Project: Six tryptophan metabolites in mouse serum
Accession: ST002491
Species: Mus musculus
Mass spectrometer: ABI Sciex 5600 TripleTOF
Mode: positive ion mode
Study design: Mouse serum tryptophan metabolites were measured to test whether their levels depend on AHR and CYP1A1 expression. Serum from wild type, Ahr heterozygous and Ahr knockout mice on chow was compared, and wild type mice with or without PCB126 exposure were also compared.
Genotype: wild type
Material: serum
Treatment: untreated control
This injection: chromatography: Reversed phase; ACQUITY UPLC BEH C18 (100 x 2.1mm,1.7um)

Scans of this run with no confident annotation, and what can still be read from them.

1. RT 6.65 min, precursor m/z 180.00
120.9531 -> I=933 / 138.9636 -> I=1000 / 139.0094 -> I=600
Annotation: Likely inorganic or metal-containing ion. This scan alone may not settle the call. Confidence 0.78.

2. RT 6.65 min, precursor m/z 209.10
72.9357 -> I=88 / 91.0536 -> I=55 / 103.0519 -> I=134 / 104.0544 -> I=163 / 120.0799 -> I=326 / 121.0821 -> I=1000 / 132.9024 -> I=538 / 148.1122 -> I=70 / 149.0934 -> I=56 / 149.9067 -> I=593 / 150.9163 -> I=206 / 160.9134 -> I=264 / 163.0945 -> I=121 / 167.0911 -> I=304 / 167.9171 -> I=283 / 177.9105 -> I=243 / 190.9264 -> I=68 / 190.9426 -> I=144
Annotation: Likely inorganic or metal-containing ion. This scan alone may not settle the call. Confidence 0.78.

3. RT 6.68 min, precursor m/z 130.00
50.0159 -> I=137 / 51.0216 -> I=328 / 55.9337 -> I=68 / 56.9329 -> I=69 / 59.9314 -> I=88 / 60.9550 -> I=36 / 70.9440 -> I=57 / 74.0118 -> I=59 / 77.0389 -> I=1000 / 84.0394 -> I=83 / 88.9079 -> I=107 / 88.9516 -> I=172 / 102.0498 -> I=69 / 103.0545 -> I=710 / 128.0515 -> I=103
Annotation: Likely inorganic or metal-containing ion. This scan alone may not settle the call. Confidence 0.78.

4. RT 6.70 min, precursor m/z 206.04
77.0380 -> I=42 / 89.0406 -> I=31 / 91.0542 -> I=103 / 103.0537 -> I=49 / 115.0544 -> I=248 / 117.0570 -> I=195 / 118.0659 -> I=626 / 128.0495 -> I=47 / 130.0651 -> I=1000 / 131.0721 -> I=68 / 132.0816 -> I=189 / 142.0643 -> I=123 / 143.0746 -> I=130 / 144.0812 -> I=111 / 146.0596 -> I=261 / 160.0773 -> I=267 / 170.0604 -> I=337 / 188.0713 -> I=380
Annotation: Formula: undetermined. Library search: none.

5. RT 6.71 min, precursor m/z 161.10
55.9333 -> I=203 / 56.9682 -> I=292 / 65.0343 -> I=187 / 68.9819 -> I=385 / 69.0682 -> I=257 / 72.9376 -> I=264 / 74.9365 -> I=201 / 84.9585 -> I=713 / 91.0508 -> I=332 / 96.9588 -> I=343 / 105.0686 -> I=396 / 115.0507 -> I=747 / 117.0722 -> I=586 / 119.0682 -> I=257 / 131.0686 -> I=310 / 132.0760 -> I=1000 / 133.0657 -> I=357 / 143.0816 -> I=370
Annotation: Likely inorganic or metal-containing ion. This scan alone may not settle the call. Confidence 0.78.

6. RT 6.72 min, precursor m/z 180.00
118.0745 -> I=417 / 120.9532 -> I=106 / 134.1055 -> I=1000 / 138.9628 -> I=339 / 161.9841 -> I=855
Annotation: Likely inorganic or metal-containing ion. This scan alone may not settle the call. Confidence 0.78.

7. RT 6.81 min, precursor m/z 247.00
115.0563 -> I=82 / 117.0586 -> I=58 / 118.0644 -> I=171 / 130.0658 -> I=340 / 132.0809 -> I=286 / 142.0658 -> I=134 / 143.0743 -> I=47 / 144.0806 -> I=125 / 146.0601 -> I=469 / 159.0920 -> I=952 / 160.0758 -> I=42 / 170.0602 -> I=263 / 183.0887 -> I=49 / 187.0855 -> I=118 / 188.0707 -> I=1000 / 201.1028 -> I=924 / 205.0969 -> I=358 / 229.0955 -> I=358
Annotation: Formula: undetermined. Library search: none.

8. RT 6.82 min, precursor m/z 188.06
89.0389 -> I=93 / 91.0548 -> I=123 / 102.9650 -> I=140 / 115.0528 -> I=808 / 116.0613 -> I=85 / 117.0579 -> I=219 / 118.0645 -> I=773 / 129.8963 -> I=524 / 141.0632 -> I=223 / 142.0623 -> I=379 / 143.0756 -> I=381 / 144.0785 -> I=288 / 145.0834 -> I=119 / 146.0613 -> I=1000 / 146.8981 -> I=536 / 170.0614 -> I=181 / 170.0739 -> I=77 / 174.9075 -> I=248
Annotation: Likely inorganic or metal-containing ion. This scan alone may not settle the call. Confidence 0.78.

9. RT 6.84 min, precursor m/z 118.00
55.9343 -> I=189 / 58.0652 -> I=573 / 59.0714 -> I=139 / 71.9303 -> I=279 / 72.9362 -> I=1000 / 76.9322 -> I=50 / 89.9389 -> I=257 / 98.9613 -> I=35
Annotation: Likely inorganic or metal-containing ion. Confidence 0.80.

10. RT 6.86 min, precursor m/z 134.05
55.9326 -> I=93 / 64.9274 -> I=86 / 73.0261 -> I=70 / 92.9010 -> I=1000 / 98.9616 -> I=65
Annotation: Likely inorganic or metal-containing ion. Confidence 0.80.

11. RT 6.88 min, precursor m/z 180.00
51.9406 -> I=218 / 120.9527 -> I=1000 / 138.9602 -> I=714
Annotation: Likely inorganic or metal-containing ion. This scan alone may not settle the call. Confidence 0.78.

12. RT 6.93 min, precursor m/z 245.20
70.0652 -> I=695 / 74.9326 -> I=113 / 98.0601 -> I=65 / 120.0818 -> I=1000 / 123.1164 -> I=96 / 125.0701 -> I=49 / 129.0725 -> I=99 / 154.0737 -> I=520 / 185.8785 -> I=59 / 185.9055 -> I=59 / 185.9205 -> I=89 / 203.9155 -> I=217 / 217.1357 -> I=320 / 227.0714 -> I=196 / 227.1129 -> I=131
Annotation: Likely inorganic or metal-containing ion. This scan alone may not settle the call. Confidence 0.78.

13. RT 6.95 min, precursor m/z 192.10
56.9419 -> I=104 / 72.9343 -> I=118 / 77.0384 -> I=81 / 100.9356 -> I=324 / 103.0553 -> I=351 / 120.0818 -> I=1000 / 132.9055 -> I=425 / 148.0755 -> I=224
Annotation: Likely inorganic or metal-containing ion. This scan alone may not settle the call. Confidence 0.78.

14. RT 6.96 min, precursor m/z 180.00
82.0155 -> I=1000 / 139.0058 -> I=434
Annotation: Likely inorganic or metal-containing ion. This scan alone may not settle the call. Confidence 0.78.

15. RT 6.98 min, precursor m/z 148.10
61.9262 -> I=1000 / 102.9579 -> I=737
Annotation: Likely inorganic or metal-containing ion. This scan alone may not settle the call. Confidence 0.78.

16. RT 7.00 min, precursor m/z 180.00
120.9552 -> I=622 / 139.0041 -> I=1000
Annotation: Likely inorganic or metal-containing ion. This scan alone may not settle the call. Confidence 0.78.

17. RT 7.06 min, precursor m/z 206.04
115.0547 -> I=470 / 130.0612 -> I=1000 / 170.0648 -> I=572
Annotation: Likely inorganic or metal-containing ion. This scan alone may not settle the call. Confidence 0.78.

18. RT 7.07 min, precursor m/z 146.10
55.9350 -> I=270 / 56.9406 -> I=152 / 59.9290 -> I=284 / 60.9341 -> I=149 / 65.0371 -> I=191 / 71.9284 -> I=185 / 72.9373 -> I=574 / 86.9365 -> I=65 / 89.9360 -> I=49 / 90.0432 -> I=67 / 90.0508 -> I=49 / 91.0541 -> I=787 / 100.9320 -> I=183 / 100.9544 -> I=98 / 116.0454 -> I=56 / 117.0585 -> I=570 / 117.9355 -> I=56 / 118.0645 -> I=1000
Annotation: Likely inorganic or metal-containing ion. This scan alone may not settle the call. Confidence 0.78.

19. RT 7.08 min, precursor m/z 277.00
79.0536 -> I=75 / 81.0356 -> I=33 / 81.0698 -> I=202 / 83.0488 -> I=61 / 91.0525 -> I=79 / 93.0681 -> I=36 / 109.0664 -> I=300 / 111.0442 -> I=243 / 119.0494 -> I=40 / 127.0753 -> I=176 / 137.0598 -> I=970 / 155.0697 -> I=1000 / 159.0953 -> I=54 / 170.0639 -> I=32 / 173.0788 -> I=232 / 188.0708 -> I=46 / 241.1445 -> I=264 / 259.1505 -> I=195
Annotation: Likely inorganic or metal-containing ion. This scan alone may not settle the call. Confidence 0.78.

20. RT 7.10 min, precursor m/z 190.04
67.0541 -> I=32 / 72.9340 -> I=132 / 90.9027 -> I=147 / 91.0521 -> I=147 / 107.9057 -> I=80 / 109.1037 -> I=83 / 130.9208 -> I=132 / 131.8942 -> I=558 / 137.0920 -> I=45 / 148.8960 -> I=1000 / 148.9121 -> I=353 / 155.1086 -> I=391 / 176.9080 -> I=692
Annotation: Likely inorganic or metal-containing ion. Confidence 0.80.

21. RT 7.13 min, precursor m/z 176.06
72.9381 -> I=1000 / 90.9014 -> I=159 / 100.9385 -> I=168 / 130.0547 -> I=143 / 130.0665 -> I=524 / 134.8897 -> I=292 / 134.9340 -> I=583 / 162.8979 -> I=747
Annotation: Likely inorganic or metal-containing ion. This scan alone may not settle the call. Confidence 0.78.

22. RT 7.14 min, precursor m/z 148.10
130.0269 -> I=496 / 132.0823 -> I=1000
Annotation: Likely inorganic or metal-containing ion. This scan alone may not settle the call. Confidence 0.78.

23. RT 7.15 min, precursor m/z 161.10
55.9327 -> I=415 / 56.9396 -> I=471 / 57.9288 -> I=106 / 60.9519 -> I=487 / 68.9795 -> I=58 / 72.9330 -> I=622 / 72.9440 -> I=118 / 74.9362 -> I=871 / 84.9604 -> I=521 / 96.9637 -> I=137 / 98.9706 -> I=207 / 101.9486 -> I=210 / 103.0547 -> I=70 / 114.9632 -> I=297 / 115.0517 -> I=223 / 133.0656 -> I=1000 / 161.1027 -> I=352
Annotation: Likely inorganic or metal-containing ion. This scan alone may not settle the call. Confidence 0.78.

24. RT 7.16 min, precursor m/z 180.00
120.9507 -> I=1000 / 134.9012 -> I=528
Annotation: Likely inorganic or metal-containing ion. This scan alone may not settle the call. Confidence 0.78.

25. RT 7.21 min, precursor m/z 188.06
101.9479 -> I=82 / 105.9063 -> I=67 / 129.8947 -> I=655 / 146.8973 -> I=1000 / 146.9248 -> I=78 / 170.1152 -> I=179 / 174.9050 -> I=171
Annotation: Likely inorganic or metal-containing ion. Confidence 0.80.
